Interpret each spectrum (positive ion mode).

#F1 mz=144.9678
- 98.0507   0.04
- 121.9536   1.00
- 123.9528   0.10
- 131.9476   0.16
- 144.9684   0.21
Reads as inorganic or metal-containing ion. Elutes at 8.8 min.

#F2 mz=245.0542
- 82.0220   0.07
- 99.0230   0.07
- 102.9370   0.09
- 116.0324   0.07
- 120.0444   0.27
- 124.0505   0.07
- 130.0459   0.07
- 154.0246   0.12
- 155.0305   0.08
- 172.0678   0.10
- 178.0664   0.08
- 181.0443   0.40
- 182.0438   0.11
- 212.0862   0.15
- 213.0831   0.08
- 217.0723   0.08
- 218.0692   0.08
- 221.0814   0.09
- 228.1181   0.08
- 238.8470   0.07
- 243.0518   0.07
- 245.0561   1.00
Formula: undetermined. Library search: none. Elutes at 5.6 min.

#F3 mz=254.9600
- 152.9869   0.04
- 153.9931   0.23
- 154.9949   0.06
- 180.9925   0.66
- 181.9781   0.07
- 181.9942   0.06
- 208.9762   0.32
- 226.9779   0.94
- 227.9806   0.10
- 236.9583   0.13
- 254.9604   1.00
Reads as inorganic or metal-containing ion. Elutes at 3.1 min.

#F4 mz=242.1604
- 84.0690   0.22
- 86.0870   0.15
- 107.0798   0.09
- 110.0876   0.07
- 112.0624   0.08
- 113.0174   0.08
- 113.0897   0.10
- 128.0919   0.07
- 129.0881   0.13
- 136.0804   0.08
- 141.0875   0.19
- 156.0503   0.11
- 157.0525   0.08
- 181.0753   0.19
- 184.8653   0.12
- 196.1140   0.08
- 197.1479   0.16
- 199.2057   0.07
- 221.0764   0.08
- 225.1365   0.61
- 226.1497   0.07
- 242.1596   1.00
Low-mass fragments fit 107.0798 C3H11N2O2+. Formula: undetermined. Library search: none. Elutes at 8.5 min.

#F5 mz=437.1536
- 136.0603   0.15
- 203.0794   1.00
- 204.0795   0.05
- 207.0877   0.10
Formula: undetermined. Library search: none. Elutes at 8.4 min.

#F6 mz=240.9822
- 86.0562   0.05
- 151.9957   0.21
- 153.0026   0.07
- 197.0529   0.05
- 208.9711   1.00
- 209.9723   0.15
Reads as inorganic or metal-containing ion. Elutes at 3.6 min.

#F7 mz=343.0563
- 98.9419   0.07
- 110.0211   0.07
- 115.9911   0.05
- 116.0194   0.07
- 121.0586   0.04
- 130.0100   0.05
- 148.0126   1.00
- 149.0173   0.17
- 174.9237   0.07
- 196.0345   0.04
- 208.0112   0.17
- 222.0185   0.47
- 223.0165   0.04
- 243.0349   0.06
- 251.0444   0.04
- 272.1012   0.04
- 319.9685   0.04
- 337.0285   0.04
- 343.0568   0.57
Candidate ion formulas, none certain: C11H16N2NaO7S+ (score 0.10, explains 75%). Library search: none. Elutes at 3.7 min.

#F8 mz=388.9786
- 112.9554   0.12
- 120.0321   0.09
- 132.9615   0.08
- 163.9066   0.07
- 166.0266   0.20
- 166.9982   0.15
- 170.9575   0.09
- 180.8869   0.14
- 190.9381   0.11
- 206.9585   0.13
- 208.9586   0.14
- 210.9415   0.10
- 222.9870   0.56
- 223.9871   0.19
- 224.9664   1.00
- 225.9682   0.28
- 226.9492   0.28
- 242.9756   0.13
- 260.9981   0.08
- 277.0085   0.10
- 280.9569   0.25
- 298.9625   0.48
Reads as inorganic or metal-containing ion. A better scan would help confirm this. Elutes at 5.1 min.

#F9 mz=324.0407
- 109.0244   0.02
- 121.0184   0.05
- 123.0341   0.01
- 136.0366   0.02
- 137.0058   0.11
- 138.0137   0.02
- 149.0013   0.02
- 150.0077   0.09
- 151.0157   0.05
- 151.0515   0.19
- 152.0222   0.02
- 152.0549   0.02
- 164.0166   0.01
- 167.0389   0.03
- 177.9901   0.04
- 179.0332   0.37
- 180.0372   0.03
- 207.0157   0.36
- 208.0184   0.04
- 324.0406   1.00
Formula: undetermined. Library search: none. Elutes at 3.0 min.

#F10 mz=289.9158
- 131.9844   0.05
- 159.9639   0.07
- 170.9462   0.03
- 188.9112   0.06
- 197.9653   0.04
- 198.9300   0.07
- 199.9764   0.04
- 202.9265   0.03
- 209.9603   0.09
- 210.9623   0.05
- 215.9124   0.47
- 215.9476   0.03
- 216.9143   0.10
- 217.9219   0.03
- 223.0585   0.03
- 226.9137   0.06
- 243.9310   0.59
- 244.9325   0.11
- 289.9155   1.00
Reads as inorganic or metal-containing ion. Elutes at 3.1 min.

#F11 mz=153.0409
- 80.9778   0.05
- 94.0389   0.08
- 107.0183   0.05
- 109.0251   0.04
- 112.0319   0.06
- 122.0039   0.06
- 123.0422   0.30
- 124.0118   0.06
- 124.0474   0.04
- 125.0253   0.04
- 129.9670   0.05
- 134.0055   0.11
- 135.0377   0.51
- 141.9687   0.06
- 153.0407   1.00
Ion formula probably C5H5N4O2+. A better scan would help confirm this. Elutes at 4.1 min.

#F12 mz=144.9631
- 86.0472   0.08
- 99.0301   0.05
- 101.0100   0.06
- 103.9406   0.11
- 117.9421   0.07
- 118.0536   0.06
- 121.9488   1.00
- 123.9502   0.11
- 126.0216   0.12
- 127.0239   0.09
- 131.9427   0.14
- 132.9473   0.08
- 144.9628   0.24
Reads as inorganic or metal-containing ion. Elutes at 8.2 min.

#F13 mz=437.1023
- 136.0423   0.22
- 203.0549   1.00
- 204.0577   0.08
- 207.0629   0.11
Candidate ion formulas, none certain: C19H21N2O8S+ (score 0.24, explains 92%). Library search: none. Elutes at 6.6 min.

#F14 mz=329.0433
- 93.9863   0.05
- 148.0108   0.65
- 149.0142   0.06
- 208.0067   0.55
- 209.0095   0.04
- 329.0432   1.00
Candidate ion formulas, none certain: C12H13N2O7S+ (score 0.50, explains 100%). If right, neutral C12H12N2O7S, [M+H]+. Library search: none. Elutes at 3.5 min.

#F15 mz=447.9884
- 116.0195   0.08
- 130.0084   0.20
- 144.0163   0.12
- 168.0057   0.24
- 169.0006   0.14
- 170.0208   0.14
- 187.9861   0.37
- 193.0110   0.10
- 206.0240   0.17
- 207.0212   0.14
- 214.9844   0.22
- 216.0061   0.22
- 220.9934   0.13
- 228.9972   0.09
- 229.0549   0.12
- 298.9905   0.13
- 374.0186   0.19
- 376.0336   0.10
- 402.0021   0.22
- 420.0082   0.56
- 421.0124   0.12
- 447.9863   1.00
Reads as metal adduct ion. Elutes at 3.3 min.

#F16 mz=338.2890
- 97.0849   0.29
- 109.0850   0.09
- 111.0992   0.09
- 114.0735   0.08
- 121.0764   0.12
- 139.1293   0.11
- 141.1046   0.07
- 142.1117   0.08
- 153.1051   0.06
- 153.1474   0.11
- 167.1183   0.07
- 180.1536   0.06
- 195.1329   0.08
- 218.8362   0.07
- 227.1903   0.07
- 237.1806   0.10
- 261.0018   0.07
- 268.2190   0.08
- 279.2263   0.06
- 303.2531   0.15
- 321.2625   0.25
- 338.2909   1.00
Mass differences fit NH3 to 321.2625, H2O + NH3 to 303.2531. Formula: undetermined. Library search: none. Elutes at 7.8 min.

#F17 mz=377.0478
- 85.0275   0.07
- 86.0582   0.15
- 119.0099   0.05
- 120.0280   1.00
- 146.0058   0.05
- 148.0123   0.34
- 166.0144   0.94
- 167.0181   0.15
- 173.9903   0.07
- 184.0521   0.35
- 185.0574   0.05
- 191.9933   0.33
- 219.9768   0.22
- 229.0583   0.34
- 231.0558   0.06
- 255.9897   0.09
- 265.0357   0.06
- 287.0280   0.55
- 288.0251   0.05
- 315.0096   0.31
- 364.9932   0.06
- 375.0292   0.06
Low-mass fragments fit 86.0582 C4H8NO+. Candidate ion formulas, none certain: C13H17N2O7S2+ (score 0.10, explains 97%). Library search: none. Elutes at 3.6 min.

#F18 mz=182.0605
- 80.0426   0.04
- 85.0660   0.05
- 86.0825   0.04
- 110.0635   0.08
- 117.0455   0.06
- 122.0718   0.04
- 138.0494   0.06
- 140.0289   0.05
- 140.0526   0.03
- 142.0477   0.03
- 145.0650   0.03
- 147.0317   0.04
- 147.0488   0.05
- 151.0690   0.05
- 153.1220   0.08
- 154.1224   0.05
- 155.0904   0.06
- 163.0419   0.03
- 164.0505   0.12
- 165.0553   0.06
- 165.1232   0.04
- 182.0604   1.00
Mass differences fit H2O to 164.0505. Low-mass fragments fit 85.0660 C5H9O+. Formula: undetermined. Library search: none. Elutes at 8.4 min.

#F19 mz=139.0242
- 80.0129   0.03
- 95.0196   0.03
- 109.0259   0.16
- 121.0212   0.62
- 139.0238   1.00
Ion formula probably C4H3N4O2+. A better scan would help confirm this. Elutes at 3.4 min.

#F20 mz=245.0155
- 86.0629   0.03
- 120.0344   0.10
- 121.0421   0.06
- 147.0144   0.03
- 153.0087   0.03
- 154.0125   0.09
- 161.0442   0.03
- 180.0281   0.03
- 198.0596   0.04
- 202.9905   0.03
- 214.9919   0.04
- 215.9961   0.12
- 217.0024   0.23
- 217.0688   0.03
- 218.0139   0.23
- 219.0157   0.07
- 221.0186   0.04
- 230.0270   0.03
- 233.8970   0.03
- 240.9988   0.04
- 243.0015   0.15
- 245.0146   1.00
Reads as metal adduct ion. A better scan would help confirm this. Elutes at 4.4 min.

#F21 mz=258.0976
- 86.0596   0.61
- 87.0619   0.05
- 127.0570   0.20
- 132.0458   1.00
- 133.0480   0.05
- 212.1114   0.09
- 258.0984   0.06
Low-mass fragments fit 86.0596 C4H8NO+. Candidate ion formulas, none certain: C12H20NOS2+ (score 0.13, explains 79%). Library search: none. Elutes at 3.7 min.

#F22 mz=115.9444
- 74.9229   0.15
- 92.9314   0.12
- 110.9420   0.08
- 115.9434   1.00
Reads as inorganic or metal-containing ion. Elutes at 7.7 min.

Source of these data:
Species named by the depositors: Escherichia coli
Acquired on: maXis 4G
Material: culture supernatant
Extract: solid-phase extraction, methanol eluate
Medium: tryptic soy broth
Data set: AMG Bloom Attack
